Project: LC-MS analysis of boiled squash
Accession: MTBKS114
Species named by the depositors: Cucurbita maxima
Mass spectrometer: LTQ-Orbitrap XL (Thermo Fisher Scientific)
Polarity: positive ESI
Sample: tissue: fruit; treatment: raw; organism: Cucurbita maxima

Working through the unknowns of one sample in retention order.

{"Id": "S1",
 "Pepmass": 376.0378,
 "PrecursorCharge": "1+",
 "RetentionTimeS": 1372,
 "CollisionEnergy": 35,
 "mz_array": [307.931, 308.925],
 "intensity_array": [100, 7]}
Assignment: The ion is C15H17Cl3N3O2+. A better scan would help confirm this. Much of the strong signal is not assigned to this ion.

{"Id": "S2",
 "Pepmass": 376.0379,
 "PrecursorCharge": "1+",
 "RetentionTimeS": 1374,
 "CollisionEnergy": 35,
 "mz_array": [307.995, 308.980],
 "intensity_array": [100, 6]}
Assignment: Ion formula probably C15H17Cl3N3O2+. A better scan would help confirm this. Much of the strong signal is not assigned to this ion.

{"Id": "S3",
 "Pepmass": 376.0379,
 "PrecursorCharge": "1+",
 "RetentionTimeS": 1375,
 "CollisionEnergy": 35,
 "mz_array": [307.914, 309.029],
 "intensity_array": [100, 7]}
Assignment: The ion is C15H17Cl3N3O2+. A better scan would help confirm this. Much of the strong signal is not assigned to this ion.

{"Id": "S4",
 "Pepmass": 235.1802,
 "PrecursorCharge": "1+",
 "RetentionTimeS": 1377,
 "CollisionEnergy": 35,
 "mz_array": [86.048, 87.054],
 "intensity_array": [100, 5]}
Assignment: Ion formula probably C14H23N2O+.
Peak assignments: 87.054: C3H7N2O+

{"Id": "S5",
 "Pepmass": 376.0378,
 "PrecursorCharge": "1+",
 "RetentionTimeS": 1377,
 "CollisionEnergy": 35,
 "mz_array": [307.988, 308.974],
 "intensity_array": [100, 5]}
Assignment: [M+H]+ of C15H16Cl3N3O2; best candidate, uncertain: Prochloraz, CCCN(CCOc1c(Cl)cc(Cl)cc1Cl)C(=O)n1ccnc1. A better scan would help confirm this.
Possible structures for C15H16Cl3N3O2 [M+H]+ (probability): 68% Prochloraz, CCCN(CCOc1c(Cl)cc(Cl)cc1Cl)C(=O)n1ccnc1; 32% none of these
Peak assignments: 308.974: C14H8Cl3N2+ loss of CH9NO2

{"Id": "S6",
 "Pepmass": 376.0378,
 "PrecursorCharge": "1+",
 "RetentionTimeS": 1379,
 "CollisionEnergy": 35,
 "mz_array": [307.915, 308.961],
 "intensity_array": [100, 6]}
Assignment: Ion formula probably C15H17Cl3N3O2+. A better scan would help confirm this. Much of the strong signal is not assigned to this ion.

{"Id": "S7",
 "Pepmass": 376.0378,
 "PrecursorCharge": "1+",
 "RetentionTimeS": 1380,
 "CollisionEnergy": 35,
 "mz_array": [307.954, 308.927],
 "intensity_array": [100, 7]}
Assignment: Ion formula probably C15H17Cl3N3O2+. A better scan would help confirm this. Much of the strong signal is not assigned to this ion.

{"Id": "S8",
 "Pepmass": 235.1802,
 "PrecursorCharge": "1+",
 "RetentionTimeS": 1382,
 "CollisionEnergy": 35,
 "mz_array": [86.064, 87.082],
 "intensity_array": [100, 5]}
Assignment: Ion formula probably C14H23N2O+. Much of the strong signal is not assigned to this ion.

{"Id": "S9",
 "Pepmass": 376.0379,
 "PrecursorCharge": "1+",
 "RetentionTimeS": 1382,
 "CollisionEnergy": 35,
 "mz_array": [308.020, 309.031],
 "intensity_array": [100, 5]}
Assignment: Ion formula probably C15H17Cl3N3O2+. A better scan would help confirm this. Much of the strong signal is not assigned to this ion.

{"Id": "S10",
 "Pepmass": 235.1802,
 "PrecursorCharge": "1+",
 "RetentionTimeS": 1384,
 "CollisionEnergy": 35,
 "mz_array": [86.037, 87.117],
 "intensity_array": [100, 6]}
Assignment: Ion formula probably C14H23N2O+. Much of the strong signal is not assigned to this ion.

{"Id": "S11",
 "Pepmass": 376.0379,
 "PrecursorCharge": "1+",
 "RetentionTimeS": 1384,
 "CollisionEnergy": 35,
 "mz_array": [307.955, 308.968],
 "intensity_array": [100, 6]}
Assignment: Ion formula probably C15H17Cl3N3O2+. A better scan would help confirm this. Much of the strong signal is not assigned to this ion.

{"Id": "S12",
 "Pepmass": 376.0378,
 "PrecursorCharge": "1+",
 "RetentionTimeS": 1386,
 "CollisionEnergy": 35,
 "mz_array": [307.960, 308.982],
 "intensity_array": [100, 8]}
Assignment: Ion formula probably C15H17Cl3N3O2+. A better scan would help confirm this. Much of the strong signal is not assigned to this ion.

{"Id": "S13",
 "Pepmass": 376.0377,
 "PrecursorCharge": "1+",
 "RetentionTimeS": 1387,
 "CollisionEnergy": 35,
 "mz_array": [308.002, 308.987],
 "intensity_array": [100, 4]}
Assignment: [M+H]+ of C15H16Cl3N3O2, probably Prochloraz, CCCN(CCOc1c(Cl)cc(Cl)cc1Cl)C(=O)n1ccnc1.
Possible structures for C15H16Cl3N3O2 [M+H]+ (probability): 85% Prochloraz, CCCN(CCOc1c(Cl)cc(Cl)cc1Cl)C(=O)n1ccnc1; 15% none of these
Peak assignments: 308.002: C12H13Cl3NO2+ (piece *C(=O)N(CCC)CCOc1c(Cl)cc(Cl)cc1Cl)

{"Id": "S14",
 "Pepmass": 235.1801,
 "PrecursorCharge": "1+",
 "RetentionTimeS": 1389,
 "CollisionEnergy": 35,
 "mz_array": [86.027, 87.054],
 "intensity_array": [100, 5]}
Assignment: Ion formula probably C14H23N2O+. Much of the strong signal is not assigned to this ion.

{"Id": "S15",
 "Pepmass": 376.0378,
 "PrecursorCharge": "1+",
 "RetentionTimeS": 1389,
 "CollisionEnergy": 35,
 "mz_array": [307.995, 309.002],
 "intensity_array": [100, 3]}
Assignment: Ion formula probably C15H17Cl3N3O2+. A better scan would help confirm this. Much of the strong signal is not assigned to this ion.

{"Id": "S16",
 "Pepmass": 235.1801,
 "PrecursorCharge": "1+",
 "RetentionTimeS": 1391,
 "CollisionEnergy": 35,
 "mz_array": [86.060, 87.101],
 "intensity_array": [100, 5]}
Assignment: Ion formula probably C14H23N2O+.
Peak assignments: 86.060: C4H8NO+

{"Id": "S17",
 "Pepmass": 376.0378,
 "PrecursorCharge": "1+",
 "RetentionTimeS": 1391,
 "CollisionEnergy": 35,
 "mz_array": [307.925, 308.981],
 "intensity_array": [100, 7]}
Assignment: Ion formula probably C15H17Cl3N3O2+. A better scan would help confirm this. Much of the strong signal is not assigned to this ion.

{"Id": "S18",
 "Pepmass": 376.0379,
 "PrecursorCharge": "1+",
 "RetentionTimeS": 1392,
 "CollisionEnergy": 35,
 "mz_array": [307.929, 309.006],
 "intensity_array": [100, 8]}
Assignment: Ion formula probably C15H17Cl3N3O2+. A better scan would help confirm this. Much of the strong signal is not assigned to this ion.

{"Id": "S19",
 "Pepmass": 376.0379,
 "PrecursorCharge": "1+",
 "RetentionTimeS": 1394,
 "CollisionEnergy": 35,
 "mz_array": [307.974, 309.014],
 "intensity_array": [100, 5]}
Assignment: Likely inorganic or metal-containing ion. A better scan would help confirm this.
